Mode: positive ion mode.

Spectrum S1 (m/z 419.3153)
Intense, 40-100%: m/z 57.071 [C4H9+] 71.086 [C5H11+] 85.102 [C6H13+] 149.023 [C8H5O3+]
Moderate, 10-40%: m/z 198.091 226.086
Faint, 0-10%: m/z 107.049 [C7H7O+] 132.044 226.169 284.164 373.155 399.991
Assignment: Ion C26H43O4+, likely [M+H]+ of C26H42O4; structure open. Confidence 0.95. Retention time: 252 s.
Candidates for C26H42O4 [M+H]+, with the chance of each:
Diisononyl phthalate, CC(C)CCCCCCOC(=O)c1ccccc1C(=O)OCCCCCCC(C)C 30%
Bis(3,5,5-trimethylhexyl) phthalate, CC(CCOC(=O)c1ccccc1C(=O)OCCC(C)CC(C)(C)C)CC(C)(C)C 5%
bis(2,4-dimethylheptyl) benzene-1,2-dicarboxylate, CCCC(C)CC(C)COC(=O)c1ccccc1C(=O)OCC(C)CC(C)CCC 3%
none of these 62%

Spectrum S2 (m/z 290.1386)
Intense, 40-100%: m/z 206.081 [C11H12NO3+] 290.139 [precursor]
Moderate, 10-40%: m/z 57.071 [C4H9+] 192.065 [C10H10NO3+] 234.076 [C12H12NO4+] 242.248 244.133 248.128
Faint, 0-10%: m/z 56.050 [C3H6N+] 58.066 [C3H8N+] 65.901 72.082 [C4H10N+] 74.061 [C3H8NO+] 88.076 [C4H10NO+] 108.081 [C7H10N+] 122.082 [C4H12NO3+] 136.075 [C8H10NO+] 188.070 221.096
Assignment: Ion C16H20NO4+, likely [M+H]+ of C16H19NO4; structure open. Confidence 0.84. Retention time: 253 s.

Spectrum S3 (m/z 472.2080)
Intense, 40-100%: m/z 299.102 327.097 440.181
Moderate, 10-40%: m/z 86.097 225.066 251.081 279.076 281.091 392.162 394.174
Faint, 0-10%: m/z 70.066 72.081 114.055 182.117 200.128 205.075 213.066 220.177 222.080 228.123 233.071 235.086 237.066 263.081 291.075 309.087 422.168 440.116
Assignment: Ion C24H30N3O7+, likely [M+H]+ of C24H29N3O7; structure open. Retention time: 253 s.

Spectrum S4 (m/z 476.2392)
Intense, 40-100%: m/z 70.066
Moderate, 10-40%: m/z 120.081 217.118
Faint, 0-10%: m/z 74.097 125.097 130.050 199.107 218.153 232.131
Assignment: By mass alone: 120.081 C8H10N+, 70.066 C4H8N+. Possible markers: 120.081 (phenylalanine immonium), 70.066 (proline immonium). No formula scored well. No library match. Retention time: 250 s.

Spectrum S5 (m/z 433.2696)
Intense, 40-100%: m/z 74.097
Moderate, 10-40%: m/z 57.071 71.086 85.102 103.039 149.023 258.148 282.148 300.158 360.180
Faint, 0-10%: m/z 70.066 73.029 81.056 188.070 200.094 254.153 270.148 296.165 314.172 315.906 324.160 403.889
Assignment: By mass alone: 103.039 C4H7O3+, 85.102 C6H13+, 74.097 C4H12N+, 70.066 C4H8N+. No formula scored well. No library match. Retention time: 250 s.

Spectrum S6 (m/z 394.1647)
Intense, 40-100%: m/z 91.055 [C7H7+] 304.133 [C20H18NO2+] 316.133 334.143
Moderate, 10-40%: m/z 103.039 [C4H7O3+] 103.055 [C8H7+] 107.050 [C7H7O+] 131.049 [C9H7O+] 155.073 [C11H9N+•] 156.081 [C11H10N+] 168.081 [C12H10N+] 185.084 [C12H11NO+•] 246.128 [C18H16N+] 258.127 [C19H16N+] 260.144 [C19H18N+] 270.127 288.139 [C20H18NO+] 292.133 330.149 348.159 [C22H22NO3+] 358.143 394.167 [precursor]
Faint, 0-10%: m/z 72.081 [C4H10N+] 73.029 [C3H5O2+] 180.081 [C13H10N+] 181.088 332.128 [C21H18NO3+] 346.144 [C22H20NO3+]
Assignment: Ion C23H24NO5+, likely [M+H]+ of C23H23NO5; structure open. Confidence 0.75. Retention time: 253 s.

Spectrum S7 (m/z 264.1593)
Intense, 40-100%: m/z 120.081 [C8H10N+] 166.086 [C9H12NO2+]
Moderate, 10-40%: m/z 71.086 [C5H11+]
Faint, 0-10%: m/z 70.066 99.081 [C6H11O+] 218.117 220.857
Assignment: [M+H]+ of C15H21NO3; a weak lead is 2-(4-methylpentanoylamino)-3-phenylpropanoic acid, CC(C)CCC(=O)NC(Cc1ccccc1)C(=O)O or something close to it. Confidence 0.51. Retention time: 253 s.
Candidates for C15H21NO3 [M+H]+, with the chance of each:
Phe-C6:0, CCCCCC(=O)NC(Cc1ccccc1)C(=O)O 10%
2-(4-methylpentanoylamino)-3-phenylpropanoic acid, CC(C)CCC(=O)NC(Cc1ccccc1)C(=O)O 7%
none of these 83%

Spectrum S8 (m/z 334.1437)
Intense, 40-100%: m/z 91.055 [C7H7+] 185.083 [C12H11NO+•] 288.138 334.143 [precursor]
Moderate, 10-40%: m/z 103.055 [C8H7+] 107.049 [C7H7O+] 131.049 [C9H7O+] 156.081 [C11H10N+] 168.081 [C12H10N+] 169.088 [C12H11N+•] 186.091 [C12H12NO+] 197.084 [C13H11NO+•] 260.143 [C19H18N+] 270.127 [C17H18O3+•]
Faint, 0-10%: m/z 79.055 [C6H7+] 105.070 [C8H9+] 120.081 [C8H10N+] 141.070 [C11H9+] 143.086 [C11H11+] 157.089 158.097 [C11H12N+] 170.097 [C12H12N+] 184.076 [C12H10NO+] 196.076 [C13H10NO+] 219.889 245.120 306.149 [C20H20NO2+] 316.132
Assignment: Ion C21H20NO3+, likely [M+H]+ of C21H19NO3; structure open. Confidence 0.79. Retention time: 255 s.

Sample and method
Listed for the study as a whole: Botrytis cinerea, Bacillus subtilis
Acquired on: Q Exactive HF
Method: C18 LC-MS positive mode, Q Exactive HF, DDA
Title: Botrytis-Bacillus - Interaction
Keywords: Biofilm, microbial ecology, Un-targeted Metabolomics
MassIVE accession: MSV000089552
